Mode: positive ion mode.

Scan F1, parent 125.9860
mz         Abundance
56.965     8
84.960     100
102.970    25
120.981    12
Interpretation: Reads as calcium adduct ion (CaC3H4NO2+). (p = 0.65). Observed at 3.5 min.

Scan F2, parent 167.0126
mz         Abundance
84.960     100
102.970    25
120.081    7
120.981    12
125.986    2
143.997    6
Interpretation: Reads as inorganic or metal-containing ion. (p = 0.80). Observed at 3.5 min.

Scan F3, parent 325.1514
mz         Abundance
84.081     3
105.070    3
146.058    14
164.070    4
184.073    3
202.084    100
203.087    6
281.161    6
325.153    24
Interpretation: Ion C17H22N2NaO3+, likely [M+Na]+ of C17H22N2O3; structure open. (p = 0.72). Observed at 3.5 min.
Assigned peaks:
- 146.058: C7H9NNaO+
- 202.084: C10H13NNaO2+
- 281.161: C16H22N2NaO+ (loss of CO2)
- 325.153: C17H22N2NaO3+ precursor

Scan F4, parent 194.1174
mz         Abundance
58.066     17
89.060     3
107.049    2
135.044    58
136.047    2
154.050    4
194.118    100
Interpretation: [M]+ of C11H16NO2; best candidate, uncertain: (4-carboxyphenyl)methyl-trimethylazanium, C[N+](C)(C)Cc1ccc(C(=O)O)cc1. (p = 0.57). Observed at 3.5 min.
Assigned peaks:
- 58.066: C3H8N+
- 107.049: C7H7O+ (loss of C4H9NO)
- 135.044: C8H7O2+ (loss of C3H9N)
- 194.118: C11H16NO2+ precursor
Ranked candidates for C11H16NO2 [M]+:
- (4-carboxyphenyl)methyl-trimethylazanium, C[N+](C)(C)Cc1ccc(C(=O)O)cc1 (0.57)
- (3-carboxyphenyl)methyl-trimethylazanium, C[N+](C)(C)Cc1cccc(C(=O)O)c1 (0.06)
- other (0.37)

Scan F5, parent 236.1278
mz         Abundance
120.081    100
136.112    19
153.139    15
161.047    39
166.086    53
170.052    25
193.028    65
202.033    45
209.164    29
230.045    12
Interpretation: [M+H]+ of C13H17NO3; best candidate, uncertain: Phe-C4:0, CCCC(=O)NC(Cc1ccccc1)C(=O)O. Likely class: Carboxylic acids and derivatives. (p = 0.52). Observed at 3.6 min.
Assigned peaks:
- 120.081: C8H10N+
- 136.112: C9H14N+
- 161.047: C9H7NO2+•
- 166.086: C9H12NO2+ (loss of C4H6O)
Ranked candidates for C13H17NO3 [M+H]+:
- Phe-C4:0, CCCC(=O)NC(Cc1ccccc1)C(=O)O (0.52)
- 2-(2-methylpropanoylamino)-3-phenylpropanoic acid, CC(C)C(=O)NC(Cc1ccccc1)C(=O)O (0.08)
- other (0.40)

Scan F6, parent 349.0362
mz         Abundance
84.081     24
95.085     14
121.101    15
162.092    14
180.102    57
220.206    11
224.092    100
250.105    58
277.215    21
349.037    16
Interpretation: [M+K]+ of C12H14N4O4S; best candidate, uncertain: Sulfadimethoxine, COc1cc(NS(=O)(=O)c2ccc(N)cc2)nc(OC)n1. Likely class: Benzene and substituted derivatives. Another ion of the same compound would help confirm this. (p = 0.69). Observed at 3.6 min.
Assigned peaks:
- 84.081: C5H10N+
- 95.085: C7H11+
- 121.101: C9H13+
- 162.092: C10H12NO+
- 180.102: C10H14NO2+
- 224.092: C11H14NO4+
- 250.105: C11H14N4O3+•
- 349.037: C12H14KN4O4S+ precursor

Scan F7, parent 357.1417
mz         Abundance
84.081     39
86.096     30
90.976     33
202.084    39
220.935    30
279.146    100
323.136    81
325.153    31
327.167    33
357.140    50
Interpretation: Tentative composition C17H22N2NaO5+. Another ion of the same compound would help confirm this. (p = 0.77). Observed at 3.6 min.
Assigned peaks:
- 84.081: C5H10N+
- 86.096: C5H12N+
- 202.084: C10H13NNaO2+
- 279.146: C16H20N2NaO+ (loss of CH2O4)
- 357.140: C17H22N2NaO5+ precursor

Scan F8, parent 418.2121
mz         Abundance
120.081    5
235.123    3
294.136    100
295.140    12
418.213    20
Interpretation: Unknown. Observed at 3.7 min.

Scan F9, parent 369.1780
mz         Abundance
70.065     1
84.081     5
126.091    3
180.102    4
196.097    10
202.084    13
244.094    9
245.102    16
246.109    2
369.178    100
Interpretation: Tentative composition C19H26N2NaO4+. (p = 0.62). Observed at 3.8 min.
Assigned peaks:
- 70.065: C4H8N+
- 84.081: C5H10N+
- 126.091: C7H12NO+
- 180.102: C10H14NO2+
- 196.097: C10H14NO3+
- 202.084: C10H13NNaO2+
- 244.094: C12H15NNaO3+
- 245.102: C12H16NNaO3+•
- 246.109: C12H17NNaO3+
- 369.178: C19H26N2NaO4+ precursor

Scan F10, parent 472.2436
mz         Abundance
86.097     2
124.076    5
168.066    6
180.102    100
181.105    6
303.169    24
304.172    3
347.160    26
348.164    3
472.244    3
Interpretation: Tentative composition C25H34N3O6+. Another ion of the same compound would help confirm this. (p = 0.64). Observed at 3.8 min.
Assigned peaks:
- 124.076: C7H10NO+
- 168.066: C8H10NO3+
- 180.102: C10H14NO2+
- 303.169: C17H23N2O3+
- 347.160: C18H23N2O5+
- 472.244: C25H34N3O6+ precursor

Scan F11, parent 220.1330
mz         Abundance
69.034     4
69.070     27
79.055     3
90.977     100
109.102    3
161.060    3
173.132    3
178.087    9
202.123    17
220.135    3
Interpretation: Ion C13H18NO2+, likely [M+H]+ of C13H17NO2; structure open. Much of the strong signal is not assigned to this ion. Observed at 3.8 min.

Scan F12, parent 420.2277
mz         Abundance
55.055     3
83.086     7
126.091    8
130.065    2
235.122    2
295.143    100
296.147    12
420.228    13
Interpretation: Ion C25H30N3O3+, likely [M+H]+ of C25H29N3O3; structure open. (p = 0.70). Observed at 3.8 min.
Assigned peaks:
- 83.086: C6H11+
- 126.091: C7H12NO+
- 295.143: C18H19N2O2+
- 420.228: C25H30N3O3+ precursor

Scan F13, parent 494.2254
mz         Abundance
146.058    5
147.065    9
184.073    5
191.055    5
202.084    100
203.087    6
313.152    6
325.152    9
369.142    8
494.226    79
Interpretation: Tentative composition C25H33N3NaO6+. Another ion of the same compound would help confirm this. (p = 0.79). Observed at 3.8 min.
Assigned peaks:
- 146.058: C7H9NNaO+
- 147.065: C6H11O4+
- 184.073: C10H11NNaO+
- 191.055: C7H11O6+
- 202.084: C10H13NNaO2+
- 313.152: C16H22N2NaO3+
- 325.152: C17H22N2NaO3+
- 369.142: C18H22N2NaO5+
- 494.226: C25H33N3NaO6+ precursor

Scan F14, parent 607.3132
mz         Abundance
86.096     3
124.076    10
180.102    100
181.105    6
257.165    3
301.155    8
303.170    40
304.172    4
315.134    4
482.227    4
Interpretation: Ion C33H43N4O7+, likely [M+H]+ of C33H42N4O7; structure open. Likely class: Tetrapyrroles and derivatives. (p = 0.89). Observed at 3.9 min.
Assigned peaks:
- 124.076: C7H10NO+
- 180.102: C10H14NO2+
- 301.155: C17H21N2O3+
- 303.170: C17H23N2O3+
- 482.227: C26H32N3O6+

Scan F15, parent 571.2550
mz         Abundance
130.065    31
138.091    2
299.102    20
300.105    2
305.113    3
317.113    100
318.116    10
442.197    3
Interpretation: Ion C32H35N4O6+, likely [M+H]+ of C32H34N4O6; structure open. (p = 0.81). Observed at 4.0 min.
Assigned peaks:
- 130.065: C9H8N+
- 299.102: C16H15N2O4+
- 317.113: C16H17N2O5+

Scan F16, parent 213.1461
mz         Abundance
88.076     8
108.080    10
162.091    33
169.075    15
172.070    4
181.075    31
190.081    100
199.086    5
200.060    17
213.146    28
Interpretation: Unknown. Observed at 4.0 min.

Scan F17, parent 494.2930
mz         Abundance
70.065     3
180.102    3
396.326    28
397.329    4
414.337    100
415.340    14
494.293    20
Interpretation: Tentative composition C27H44NO5S+. (p = 0.74). Observed at 4.0 min.
Assigned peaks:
- 396.326: C27H42NO+ (loss of H2O4S)
- 414.337: C27H44NO2+ (loss of SO3)
- 494.293: C27H44NO5S+ precursor

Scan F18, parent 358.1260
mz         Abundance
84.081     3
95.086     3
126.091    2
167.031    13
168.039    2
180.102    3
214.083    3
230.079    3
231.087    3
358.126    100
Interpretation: Tentative composition C17H21NNaO6+. (p = 0.55). Observed at 4.0 min.
Assigned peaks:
- 84.081: C5H10N+
- 95.086: C7H11+
- 126.091: C7H12NO+
- 167.031: C6H8NaO4+
- 180.102: C10H14NO2+
- 214.083: C11H13NNaO2+
- 230.079: C11H13NNaO3+
- 231.087: C10H15O6+
- 358.126: C17H21NNaO6+ precursor

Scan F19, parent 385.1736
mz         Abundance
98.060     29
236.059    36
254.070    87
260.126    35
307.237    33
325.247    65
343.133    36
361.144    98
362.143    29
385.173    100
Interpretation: Tentative composition C19H26N2NaO5+. Another ion of the same compound would help confirm this. Observed at 4.0 min.

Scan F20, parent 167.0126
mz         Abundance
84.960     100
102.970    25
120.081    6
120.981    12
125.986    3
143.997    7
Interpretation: Reads as inorganic or metal-containing ion. (p = 0.80). Observed at 4.0 min.

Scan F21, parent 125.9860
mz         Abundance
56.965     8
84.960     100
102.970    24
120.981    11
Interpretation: Reads as calcium adduct ion (CaC3H4NO2+). (p = 0.65). Observed at 4.0 min.

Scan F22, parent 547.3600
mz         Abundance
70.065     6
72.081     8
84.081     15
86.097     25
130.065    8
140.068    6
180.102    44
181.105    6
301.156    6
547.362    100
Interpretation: Low-mass fragments fit 130.065 C9H8N+, 86.097 C5H12N+, 84.081 C5H10N+, 72.081 C4H10N+, 70.065 C4H8N+. Often a marker: 130.065 (indole methylene), 86.097 (leucine or isoleucine immonium), 84.081 (lysine or pipecolate immonium); isomers are possible. Observed at 4.0 min.

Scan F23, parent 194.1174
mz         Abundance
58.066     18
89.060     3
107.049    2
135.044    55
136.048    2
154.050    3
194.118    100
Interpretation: [M]+ of C11H16NO2; best candidate, uncertain: (4-carboxyphenyl)methyl-trimethylazanium, C[N+](C)(C)Cc1ccc(C(=O)O)cc1. (p = 0.58). Observed at 4.0 min.
Assigned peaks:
- 58.066: C3H8N+
- 135.044: C8H7O2+ (loss of C3H9N)
- 194.118: C11H16NO2+ precursor
Ranked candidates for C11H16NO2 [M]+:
- (4-carboxyphenyl)methyl-trimethylazanium, C[N+](C)(C)Cc1ccc(C(=O)O)cc1 (0.58)
- (3-carboxyphenyl)methyl-trimethylazanium, C[N+](C)(C)Cc1cccc(C(=O)O)c1 (0.06)
- other (0.36)

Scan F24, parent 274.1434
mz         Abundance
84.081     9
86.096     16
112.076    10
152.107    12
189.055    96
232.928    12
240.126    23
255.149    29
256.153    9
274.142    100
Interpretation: [M+H]+ of C16H19NO3; best candidate, uncertain: O=C(C=CC=Cc1ccc(O)c(O)c1)N1CCCCC1. (p = 0.61). Observed at 4.1 min.
Assigned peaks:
- 84.081: C5H10N+
- 86.096: C5H12N+
- 112.076: C6H10NO+
- 152.107: C9H14NO+
- 189.055: C11H9O3+ (loss of C5H11N)
- 274.142: C16H20NO3+ precursor
Ranked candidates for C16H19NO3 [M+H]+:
- O=C(C=CC=Cc1ccc(O)c(O)c1)N1CCCCC1 (0.61)
- other (0.39)

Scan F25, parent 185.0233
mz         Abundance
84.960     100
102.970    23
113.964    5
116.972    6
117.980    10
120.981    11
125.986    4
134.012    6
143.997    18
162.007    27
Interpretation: Reads as calcium adduct ion (CaC5H9N2O3+). (p = 0.93). Observed at 4.1 min.

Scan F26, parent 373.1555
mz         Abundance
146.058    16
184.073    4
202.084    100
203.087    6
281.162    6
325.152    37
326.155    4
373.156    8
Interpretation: Candidate ion formulas, none certain: C18H26N2NaO3S+, score 0.16. Precursor loses CH4S to 325.152. Observed at 4.1 min.

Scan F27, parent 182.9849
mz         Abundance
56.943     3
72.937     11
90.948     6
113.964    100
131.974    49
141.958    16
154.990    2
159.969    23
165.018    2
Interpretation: Reads as inorganic or metal-containing ion. (p = 0.80). Observed at 4.1 min.

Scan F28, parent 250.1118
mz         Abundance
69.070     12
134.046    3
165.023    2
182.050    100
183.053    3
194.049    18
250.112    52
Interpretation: [M+H]+ of C11H15N5S; best candidate, uncertain: N-(3-methylbut-2-enyl)-2-methylsulfanyl-7H-purin-6-amine, CSc1nc(NCC=C(C)C)c2[nH]cnc2n1. (p = 0.62). Observed at 4.2 min.
Assigned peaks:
- 69.070: C5H9+
- 182.050: C6H8N5S+ (loss of C5H8)
- 194.049: C7H8N5S+ (loss of C4H8)
- 250.112: C11H16N5S+ precursor
Ranked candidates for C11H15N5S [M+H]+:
- N-(3-methylbut-2-enyl)-2-methylsulfanyl-7H-purin-6-amine, CSc1nc(NCC=C(C)C)c2[nH]cnc2n1 (0.62)
- other (0.38)

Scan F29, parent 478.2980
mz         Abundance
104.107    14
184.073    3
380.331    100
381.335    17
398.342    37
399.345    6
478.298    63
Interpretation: Tentative composition C27H44NO4S+. Likely class: Steroids and steroid derivatives. (p = 0.63). Observed at 4.2 min.
Assigned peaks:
- 104.107: C5H14NO+
- 380.331: C27H42N+ (loss of H2O4S)
- 398.342: C27H44NO+ (loss of SO3)
- 478.298: C27H44NO4S+ precursor

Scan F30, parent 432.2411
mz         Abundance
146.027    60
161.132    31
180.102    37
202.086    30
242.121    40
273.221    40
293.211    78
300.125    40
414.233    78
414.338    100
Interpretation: Ion C21H38NO6S+, likely [M+H]+ of C21H37NO6S; structure open. A better scan would help confirm this. (p = 0.85). Observed at 4.2 min.
Assigned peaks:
- 146.027: C5H8NO2S+
- 161.132: C12H17+
- 180.102: C10H14NO2+
- 202.086: C12H12NO2+
- 242.121: C12H20NO2S+
- 273.221: C19H29O+
- 293.211: C18H29O3+
- 300.125: C14H22NO4S+
- 414.233: C21H36NO5S+ (loss of H2O)

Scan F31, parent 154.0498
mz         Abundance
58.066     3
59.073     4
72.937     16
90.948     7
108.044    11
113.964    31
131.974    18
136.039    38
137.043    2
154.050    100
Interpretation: [M+H]+ of C7H7NO3; a weak lead is 5-Aminosalicylic acid, Nc1ccc(O)c(C(=O)O)c1 or something close to it. Observed at 4.2 min.

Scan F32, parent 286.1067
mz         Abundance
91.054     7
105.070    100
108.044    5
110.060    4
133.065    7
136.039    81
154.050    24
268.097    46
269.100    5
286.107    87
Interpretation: [M+H]+ of C16H15NO4; best candidate, uncertain: 2-hydroxy-5-(3-phenylpropanoylamino)benzoic acid, O=C(CCc1ccccc1)Nc1ccc(O)c(C(=O)O)c1. Likely class: Benzene and substituted derivatives. (p = 0.68). Observed at 4.2 min.
Assigned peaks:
- 91.054: C7H7+
- 105.070: C8H9+
- 108.044: C6H6NO+
- 110.060: C6H8NO+
- 133.065: C9H9O+
- 136.039: C7H6NO2+
- 154.050: C7H8NO3+
- 268.097: C16H14NO3+ (loss of H2O)
- 286.107: C16H16NO4+ precursor
Ranked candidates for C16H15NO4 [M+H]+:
- 2-hydroxy-5-(3-phenylpropanoylamino)benzoic acid, O=C(CCc1ccccc1)Nc1ccc(O)c(C(=O)O)c1 (0.68)
- other (0.32)

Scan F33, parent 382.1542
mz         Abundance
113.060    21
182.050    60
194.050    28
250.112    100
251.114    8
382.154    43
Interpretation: Likely CSc1nc(NCC=C(C)C)c2ncn(C3OC(CO)C(O)C3O)c2n1 (C16H23N5O4S, [M+H]+). (p = 0.74). Observed at 4.3 min.
Assigned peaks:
- 113.060: C6H9O2+
- 182.050: C6H8N5S+
- 194.050: C7H8N5S+
- 250.112: C11H16N5S+ (piece *n1cnc2c(NCC=C(C)C)nc(SC)nc21)
- 382.154: C16H24N5O4S+ precursor
Ranked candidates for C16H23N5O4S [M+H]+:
- CSc1nc(NCC=C(C)C)c2ncn(C3OC(CO)C(O)C3O)c2n1 (0.74)
- other (0.26)

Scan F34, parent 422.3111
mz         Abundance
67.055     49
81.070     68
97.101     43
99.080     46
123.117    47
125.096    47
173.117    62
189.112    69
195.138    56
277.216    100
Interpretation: Probably MG 18:1;O3, C21H40O7, as [M+NH4]+. (p = 0.84). Observed at 4.3 min.
Assigned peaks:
- 67.055: C5H7+
- 81.070: C6H9+
- 97.101: C7H13+
- 99.080: C6H11O+
- 123.117: C9H15+
- 125.096: C8H13O+
- 173.117: C9H17O3+
- 189.112: C9H17O4+
- 195.138: C12H19O2+
- 277.216: C18H29O2+

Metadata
Species: Homo sapiens
Acquired on: Q Exactive
Preparation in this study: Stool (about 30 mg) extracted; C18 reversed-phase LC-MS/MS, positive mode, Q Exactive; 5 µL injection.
Material: feces
Method: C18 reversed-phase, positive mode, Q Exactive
Clinical group: inflammatory bowel disease
Study: SEED - Hyperbaric
